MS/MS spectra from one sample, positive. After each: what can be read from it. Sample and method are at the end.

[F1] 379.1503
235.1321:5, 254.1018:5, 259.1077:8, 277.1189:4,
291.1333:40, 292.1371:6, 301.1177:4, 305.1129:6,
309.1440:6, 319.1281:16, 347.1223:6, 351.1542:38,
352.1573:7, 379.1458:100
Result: Tentative formulas, best first: C18H23N2O7+ (80% of fragment height). Top candidate: [M+H]+ of C18H22N2O7. Losses from the precursor: CO to 351.1542, CH4O to 347.1223, C2H4O2 to 319.1281. Retention time: 5.2 min.

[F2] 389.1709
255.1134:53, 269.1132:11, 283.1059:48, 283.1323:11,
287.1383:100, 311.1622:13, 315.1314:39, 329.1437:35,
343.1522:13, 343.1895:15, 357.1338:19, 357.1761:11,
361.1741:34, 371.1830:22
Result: Losses from the precursor: CO to 361.1741. Retention time: 6.7 min.

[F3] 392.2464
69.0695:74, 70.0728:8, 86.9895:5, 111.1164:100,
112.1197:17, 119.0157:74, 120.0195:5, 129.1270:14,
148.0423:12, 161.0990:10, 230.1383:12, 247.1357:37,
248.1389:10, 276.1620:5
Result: Ion formula probably C19H38NO5S+. Retention time: 7.1 min.

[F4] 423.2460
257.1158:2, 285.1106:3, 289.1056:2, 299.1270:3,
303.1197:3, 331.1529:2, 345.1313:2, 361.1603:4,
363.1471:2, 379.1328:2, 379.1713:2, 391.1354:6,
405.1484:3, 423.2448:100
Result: Ion formula C20H36N2NaO6+; adduct and structure open. Another ion of the same compound would help confirm this. Retention time: 5.7 min.

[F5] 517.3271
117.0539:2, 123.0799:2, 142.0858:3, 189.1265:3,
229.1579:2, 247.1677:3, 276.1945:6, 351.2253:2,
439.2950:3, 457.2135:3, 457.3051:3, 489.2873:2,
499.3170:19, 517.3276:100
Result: Ion C29H45N2O6+, likely [M+H]+ of C29H44N2O6; structure open. Retention time: 7.6 min.

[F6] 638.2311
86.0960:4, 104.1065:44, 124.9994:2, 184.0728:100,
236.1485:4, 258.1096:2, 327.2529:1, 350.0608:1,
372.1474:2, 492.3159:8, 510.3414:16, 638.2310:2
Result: Tentative formulas, best first: C30H37N3NaO11+ (80% of fragment height). Low-mass fragments fit 104.1065 C5H14NO+. Possible markers: 104.1065 (choline). Retention time: 8.1 min.

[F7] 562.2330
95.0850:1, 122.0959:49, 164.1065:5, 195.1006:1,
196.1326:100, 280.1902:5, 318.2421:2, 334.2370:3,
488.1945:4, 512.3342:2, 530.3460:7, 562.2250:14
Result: Tentative formulas, best first: C21H40NO16+ (87% of fragment height). Low-mass fragments fit 164.1065 C10H14NO+, 122.0959 C8H12N+. Retention time: 7.1 min.

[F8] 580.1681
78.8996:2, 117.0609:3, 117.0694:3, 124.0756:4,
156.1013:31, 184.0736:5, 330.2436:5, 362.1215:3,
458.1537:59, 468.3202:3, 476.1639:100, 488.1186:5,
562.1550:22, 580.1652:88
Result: Losses from the precursor: H2O to 562.1550. Low-mass fragments fit 156.1013 C8H14NO2+. Retention time: 8.4 min.

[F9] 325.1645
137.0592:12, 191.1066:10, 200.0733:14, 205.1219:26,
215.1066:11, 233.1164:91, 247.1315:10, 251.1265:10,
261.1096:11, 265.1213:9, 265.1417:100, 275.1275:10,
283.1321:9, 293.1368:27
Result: Tentative formulas, best first: C17H25O6+ (61% of fragment height). Top candidate: [M+H]+ of C17H24O6. Losses from the precursor: CH4O to 293.1368, C2H4O2 to 265.1417. Low-mass fragments fit 137.0592 C8H9O2+. Retention time: 7.0 min.

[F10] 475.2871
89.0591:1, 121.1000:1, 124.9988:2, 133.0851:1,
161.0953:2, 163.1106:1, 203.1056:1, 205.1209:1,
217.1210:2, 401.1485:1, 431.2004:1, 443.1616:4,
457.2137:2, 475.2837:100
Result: Ion C22H44NaO9+, likely [M+Na]+ of C22H44O9; structure open. Another ion of the same compound would help confirm this. Retention time: 7.4 min.

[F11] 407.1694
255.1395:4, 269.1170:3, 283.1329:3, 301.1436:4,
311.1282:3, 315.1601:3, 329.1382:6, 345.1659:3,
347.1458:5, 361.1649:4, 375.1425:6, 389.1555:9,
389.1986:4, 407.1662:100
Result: Ion formula C21H27O8+; adduct and structure open. This scan alone may not settle the call. Retention time: 5.9 min.

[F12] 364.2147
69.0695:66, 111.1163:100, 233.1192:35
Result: Ion formula probably C17H34NO5S+. This scan alone may not settle the call. Retention time: 5.4 min.

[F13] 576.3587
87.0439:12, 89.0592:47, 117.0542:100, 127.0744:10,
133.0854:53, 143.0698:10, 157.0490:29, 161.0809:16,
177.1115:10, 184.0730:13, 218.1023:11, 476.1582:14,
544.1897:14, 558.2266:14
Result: Ion C25H54NO13+, likely [M+NH4]+ of C25H50O13; structure open. This scan alone may not settle the call. Retention time: 4.5 min.
Chance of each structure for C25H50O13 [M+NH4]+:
  COC(=O)CCCOCCOCCOCCOCCOCCOCCOCCOCCOCCOCCO (in silico) (0.06)
  CCOC(=O)CCOCCOCCOCCOCCOCCOCCOCCOCCOCCOCCO (0.05)
  COCCOCCOCCOCCOCCOCCOCCOCCOCCOCCOCCC(=O)OC (0.03)
  none of these (0.86)

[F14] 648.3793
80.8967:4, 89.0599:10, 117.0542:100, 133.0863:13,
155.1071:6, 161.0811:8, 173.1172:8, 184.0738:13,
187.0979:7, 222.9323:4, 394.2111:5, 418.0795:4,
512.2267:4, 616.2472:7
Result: Ion formula probably C28H58NO15+. The call may need more than this one scan. Retention time: 5.4 min.
Chance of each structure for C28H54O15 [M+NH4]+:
  CCOC(=O)CCOCCOCCOCCOCCOCCOCCOCCOCCOCCOCCOCC(=O)OC (0.08)
  COC(=O)CCOCCOCCOCCOCCOCCOCCOCCOCCOCCOCCOCCC(=O)OC (0.05)
  COC(=O)COCCOCCOCCOCCOCCOCCOCCOCCOCCOCCOCCOCC1CO1 (in silico) (0.04)
  CCOC(=O)CCOCCOCCOCCOCCOCCOCCOCCOCCOCCOCCOCCC(=O)O (0.03)
  none of these (0.80)

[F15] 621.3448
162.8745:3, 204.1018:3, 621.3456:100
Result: Ion formula C28H54NaO13+; adduct and structure open. Another ion of the same compound would help confirm this. Retention time: 7.2 min.

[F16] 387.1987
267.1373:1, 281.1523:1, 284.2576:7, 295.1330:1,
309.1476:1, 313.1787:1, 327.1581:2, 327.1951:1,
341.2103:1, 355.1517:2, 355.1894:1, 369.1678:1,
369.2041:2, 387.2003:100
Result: Unassigned. Retention time: 7.7 min.

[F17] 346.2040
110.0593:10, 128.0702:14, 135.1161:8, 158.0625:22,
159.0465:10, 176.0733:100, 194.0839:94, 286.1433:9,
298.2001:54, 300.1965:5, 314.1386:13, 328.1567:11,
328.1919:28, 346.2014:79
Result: Ion formula probably C17H32NO4S+. This scan alone may not settle the call. Retention time: 7.2 min.

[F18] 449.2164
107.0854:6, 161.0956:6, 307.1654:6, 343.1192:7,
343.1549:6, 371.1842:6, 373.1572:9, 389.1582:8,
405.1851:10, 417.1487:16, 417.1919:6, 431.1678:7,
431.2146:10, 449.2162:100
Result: Ion formula probably C24H33O8+. Retention time: 6.7 min.

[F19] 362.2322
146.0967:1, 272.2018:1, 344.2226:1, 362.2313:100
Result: Ion formula probably C21H32NO4+. This scan alone may not settle the call. Retention time: 4.6 min.

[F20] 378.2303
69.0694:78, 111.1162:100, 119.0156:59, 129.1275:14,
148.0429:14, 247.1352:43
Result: Ion formula probably C18H36NO5S+. Retention time: 6.1 min.

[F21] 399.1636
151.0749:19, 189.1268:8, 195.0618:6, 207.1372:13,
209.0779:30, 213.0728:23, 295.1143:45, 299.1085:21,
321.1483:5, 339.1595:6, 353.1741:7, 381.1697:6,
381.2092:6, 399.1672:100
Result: Low-mass fragments fit 151.0749 C9H11O2+. Retention time: 6.6 min.

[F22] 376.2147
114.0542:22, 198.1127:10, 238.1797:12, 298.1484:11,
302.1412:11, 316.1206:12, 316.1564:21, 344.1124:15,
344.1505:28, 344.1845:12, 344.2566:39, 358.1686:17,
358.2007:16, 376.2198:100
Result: Low-mass fragments fit 114.0542 C5H8NO2+. Retention time: 6.6 min.

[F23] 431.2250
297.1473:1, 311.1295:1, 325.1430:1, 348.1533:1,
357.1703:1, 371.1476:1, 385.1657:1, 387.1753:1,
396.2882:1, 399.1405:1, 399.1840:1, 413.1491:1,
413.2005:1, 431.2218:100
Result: Ion formula probably C19H36NaO9+. Another ion of the same compound would help confirm this. Retention time: 6.3 min.

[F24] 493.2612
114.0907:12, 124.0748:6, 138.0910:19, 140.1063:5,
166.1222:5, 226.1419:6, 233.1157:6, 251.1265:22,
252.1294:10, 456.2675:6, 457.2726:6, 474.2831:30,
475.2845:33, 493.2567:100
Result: Low-mass fragments fit 138.0910 C8H12NO+, 124.0748 C7H10NO+, 114.0907 C6H12NO+. Retention time: 4.9 min.

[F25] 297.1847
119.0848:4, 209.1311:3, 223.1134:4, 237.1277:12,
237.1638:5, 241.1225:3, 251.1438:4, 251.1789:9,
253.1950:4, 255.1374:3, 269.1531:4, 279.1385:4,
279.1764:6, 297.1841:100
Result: Ion formula C20H25O2+; adduct and structure open. Retention time: 8.0 min.

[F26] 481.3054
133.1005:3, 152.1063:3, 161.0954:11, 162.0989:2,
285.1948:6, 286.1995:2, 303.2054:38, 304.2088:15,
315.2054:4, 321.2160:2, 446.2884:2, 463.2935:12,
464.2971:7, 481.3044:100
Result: Ion formula probably C29H41N2O4+. Retention time: 6.1 min.
Chance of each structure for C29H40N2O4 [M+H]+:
  CCC1C(C)CC2C1C=CC1C3CC=CC(=O)NCCCC4NC(=O)C(=C4O)C(=O)CCC3CC12 (in silico) (0.13)
  none of these (0.87)

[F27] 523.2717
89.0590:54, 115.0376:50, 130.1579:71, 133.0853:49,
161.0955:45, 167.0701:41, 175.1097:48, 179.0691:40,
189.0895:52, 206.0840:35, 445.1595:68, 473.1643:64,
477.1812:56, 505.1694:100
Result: Ion formula C22H44NaO12+; adduct and structure open. Another ion of the same compound would help confirm this. Retention time: 4.6 min.

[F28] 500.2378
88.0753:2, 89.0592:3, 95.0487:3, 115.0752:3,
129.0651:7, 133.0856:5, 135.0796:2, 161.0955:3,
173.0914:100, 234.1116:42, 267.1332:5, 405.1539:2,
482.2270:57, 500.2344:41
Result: Ion formula probably C26H34N3O7+. Class: Benzene and substituted derivatives. Retention time: 6.0 min.

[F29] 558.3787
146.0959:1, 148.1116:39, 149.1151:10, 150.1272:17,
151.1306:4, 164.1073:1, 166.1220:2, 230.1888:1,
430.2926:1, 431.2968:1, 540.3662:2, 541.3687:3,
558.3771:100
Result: Ion formula probably C33H52NO6+. Another ion of the same compound would help confirm this. Retention time: 6.4 min.

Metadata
Source given for the study: environmental samples
Instrument: LTQ Orbitrap Elite
Study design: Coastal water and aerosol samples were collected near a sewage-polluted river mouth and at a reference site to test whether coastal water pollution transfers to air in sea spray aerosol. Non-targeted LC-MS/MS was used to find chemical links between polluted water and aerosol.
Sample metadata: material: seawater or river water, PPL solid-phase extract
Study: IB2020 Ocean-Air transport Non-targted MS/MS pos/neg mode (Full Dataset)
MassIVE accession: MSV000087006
